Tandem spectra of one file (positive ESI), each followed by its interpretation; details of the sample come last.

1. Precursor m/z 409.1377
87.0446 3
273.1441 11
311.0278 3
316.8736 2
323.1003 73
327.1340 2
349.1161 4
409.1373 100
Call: Tentative formulas, best first: C18H25N4O3S2+ (score 0.10, explains 93%). tR 7.6 min.

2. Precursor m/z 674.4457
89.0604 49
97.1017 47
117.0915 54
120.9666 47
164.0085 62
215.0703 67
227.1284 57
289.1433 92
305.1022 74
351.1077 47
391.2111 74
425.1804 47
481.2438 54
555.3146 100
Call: Fragments with one fitting formula: 117.0915 C6H13O2+, 97.1017 C7H13+, 89.0604 C4H9O2+. Often a marker: 89.0604 (polyethylene glycol unit); isomers are possible. tR 10.3 min.

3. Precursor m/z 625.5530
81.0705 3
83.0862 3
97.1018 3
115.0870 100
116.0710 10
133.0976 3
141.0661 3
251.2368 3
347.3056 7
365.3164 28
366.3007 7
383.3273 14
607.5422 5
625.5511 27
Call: C37H73N2O5+; most likely C37H72N2O5 as [M+H]+. No structure assigned. Class: Carboxylic acids and derivatives. Confidence 0.98. tR 10.3 min.
Ranked candidates for C37H72N2O5 [M+H]+: Ornithine-containing lipid, CC(C)CCCCCCCCCCCC(=O)OC(CCCCCCCCCCCC(C)C)CC(=O)NC(CCCN)C(=O)O, p=14% | CCCCCCCCCCCCCCCC(=O)OC(CCCCCCCC)CCCCCCC(=O)NC(CCCN)C(=O)O, p=4% | not listed, p=82%
Peak formulas, by exact mass: 115.0870 = C5H11N2O+ | 116.0710 = C5H10NO2+ | 365.3164 = C22H41N2O2+ | 366.3007 = C22H40NO3+ | 383.3273 = C22H43N2O3+ | 607.5422 = C37H71N2O4+ (loss of H2O) | 625.5511 = C37H73N2O5+ precursor

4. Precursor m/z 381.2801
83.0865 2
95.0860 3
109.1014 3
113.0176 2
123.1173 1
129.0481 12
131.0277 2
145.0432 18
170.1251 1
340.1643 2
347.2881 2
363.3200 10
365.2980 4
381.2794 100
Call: Fragments with one fitting formula: 123.1173 C9H15+, 109.1014 C8H13+, 95.0860 C7H11+, 83.0865 C6H11+. tR 10.3 min.

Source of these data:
Species: Mus musculus
Instrument: Q Exactive
Preparation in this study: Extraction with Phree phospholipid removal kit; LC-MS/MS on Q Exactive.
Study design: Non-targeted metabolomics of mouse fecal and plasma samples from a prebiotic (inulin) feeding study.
Treatment: inulin prebiotic
Material: plasma
Extract: Phree phospholipid removal kit
Study: Plasma and Fecal Samples
Accession: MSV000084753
